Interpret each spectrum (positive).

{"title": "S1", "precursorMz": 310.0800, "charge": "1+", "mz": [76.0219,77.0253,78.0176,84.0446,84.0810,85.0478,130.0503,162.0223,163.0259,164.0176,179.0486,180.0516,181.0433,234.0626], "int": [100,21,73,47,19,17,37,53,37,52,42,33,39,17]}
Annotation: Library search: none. No formula scored well. Fragments with one fitting formula: 130.0503 C5H8NO3+, 84.0810 C5H10N+, 84.0446 C4H6NO+. Often a marker: 84.0810 (lysine or pipecolate immonium), 84.0446 (glutamate or glutamine fragment); isomers are possible. Retention time: 0.3 min.

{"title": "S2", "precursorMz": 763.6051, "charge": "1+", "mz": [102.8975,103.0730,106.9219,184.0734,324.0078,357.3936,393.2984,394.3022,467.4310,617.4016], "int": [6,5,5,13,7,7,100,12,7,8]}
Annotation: Ion formula probably C42H85NO8P+. What was isolated is the M+1 isotope of that ion. Retention time: 9.0 min.

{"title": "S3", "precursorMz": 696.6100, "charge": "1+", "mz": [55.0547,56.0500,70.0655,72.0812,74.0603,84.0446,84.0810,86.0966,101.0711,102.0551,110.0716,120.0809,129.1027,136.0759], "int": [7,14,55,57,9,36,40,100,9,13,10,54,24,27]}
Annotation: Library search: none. No formula scored well. Fragments with one fitting formula: 136.0759 C8H10NO+, 129.1027 C6H13N2O+, 120.0809 C8H10N+, 110.0716 C5H8N3+, 102.0551 C4H8NO2+, 101.0711 C4H9N2O+, 86.0966 C5H12N+, 84.0810 C5H10N+, 84.0446 C4H6NO+, 74.0603 C3H8NO+, 72.0812 C4H10N+, 70.0655 C4H8N+, 56.0500 C3H6N+, 55.0547 C4H7+. Often a marker: 136.0759 (tyrosine immonium), 120.0809 (phenylalanine immonium), 86.0966 (leucine or isoleucine immonium); isomers are possible. Retention time: 5.7 min.

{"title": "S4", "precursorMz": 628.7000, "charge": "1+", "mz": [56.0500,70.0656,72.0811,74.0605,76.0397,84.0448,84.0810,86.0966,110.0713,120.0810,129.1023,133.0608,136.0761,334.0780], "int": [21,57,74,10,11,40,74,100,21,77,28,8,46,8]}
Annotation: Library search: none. No formula scored well. Fragments with one fitting formula: 136.0761 C8H10NO+, 129.1023 C6H13N2O+, 120.0810 C8H10N+, 110.0713 C5H8N3+, 86.0966 C5H12N+, 84.0810 C5H10N+, 84.0448 C4H6NO+, 76.0397 C2H6NO2+, 74.0605 C3H8NO+, 72.0811 C4H10N+, 70.0656 C4H8N+, 56.0500 C3H6N+. Often a marker: 136.0761 (tyrosine immonium), 120.0810 (phenylalanine immonium), 110.0713 (histidine immonium); isomers are possible. Retention time: 5.5 min.

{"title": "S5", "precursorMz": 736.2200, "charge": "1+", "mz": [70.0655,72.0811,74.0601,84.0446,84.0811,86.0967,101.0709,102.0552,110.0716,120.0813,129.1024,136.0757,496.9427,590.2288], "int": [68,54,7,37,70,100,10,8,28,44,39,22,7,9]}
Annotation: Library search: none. Formula candidates: C32H38N3O17+ (83% of fragment height). Fragments with one fitting formula: 136.0757 C8H10NO+, 129.1024 C6H13N2O+, 120.0813 C8H10N+, 110.0716 C5H8N3+, 102.0552 C4H8NO2+, 101.0709 C4H9N2O+, 86.0967 C5H12N+, 84.0811 C5H10N+, 84.0446 C4H6NO+, 74.0601 C3H8NO+, 72.0811 C4H10N+, 70.0655 C4H8N+. Often a marker: 136.0757 (tyrosine immonium), 120.0813 (phenylalanine immonium), 110.0716 (histidine immonium); isomers are possible. Retention time: 4.3 min.

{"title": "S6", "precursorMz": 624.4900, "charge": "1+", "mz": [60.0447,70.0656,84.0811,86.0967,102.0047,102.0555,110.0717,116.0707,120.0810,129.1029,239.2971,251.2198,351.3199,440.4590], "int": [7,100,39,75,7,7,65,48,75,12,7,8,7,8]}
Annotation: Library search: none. No formula scored well. Fragments with one fitting formula: 129.1029 C6H13N2O+, 120.0810 C8H10N+, 116.0707 C5H10NO2+, 110.0717 C5H8N3+, 102.0555 C4H8NO2+, 86.0967 C5H12N+, 84.0811 C5H10N+, 70.0656 C4H8N+, 60.0447 C2H6NO+. Often a marker: 120.0810 (phenylalanine immonium), 110.0717 (histidine immonium), 86.0967 (leucine or isoleucine immonium); isomers are possible. Retention time: 4.2 min.

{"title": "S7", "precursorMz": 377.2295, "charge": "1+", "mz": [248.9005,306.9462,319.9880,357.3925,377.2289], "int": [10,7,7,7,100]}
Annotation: Ion formula probably C20H34NaO5+. This scan alone may not settle the call. Retention time: 5.4 min.

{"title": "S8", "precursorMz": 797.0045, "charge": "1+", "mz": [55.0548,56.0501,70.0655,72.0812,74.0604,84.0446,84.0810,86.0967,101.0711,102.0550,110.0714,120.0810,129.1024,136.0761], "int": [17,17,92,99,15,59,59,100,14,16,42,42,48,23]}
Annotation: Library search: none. No formula scored well. Fragments with one fitting formula: 136.0761 C8H10NO+, 129.1024 C6H13N2O+, 120.0810 C8H10N+, 110.0714 C5H8N3+, 102.0550 C4H8NO2+, 101.0711 C4H9N2O+, 86.0967 C5H12N+, 84.0810 C5H10N+, 84.0446 C4H6NO+, 74.0604 C3H8NO+, 72.0812 C4H10N+, 70.0655 C4H8N+, 56.0501 C3H6N+, 55.0548 C4H7+. Often a marker: 136.0761 (tyrosine immonium), 120.0810 (phenylalanine immonium), 110.0714 (histidine immonium); isomers are possible. Retention time: 4.5 min.

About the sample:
Sample origin: Mus musculus
Acquired on: Q Exactive
Material: esophagus
Method: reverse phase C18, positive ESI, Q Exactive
Extract: methanol-water (1:1)
Data set: ABX 3D Mouse Plates 1-16
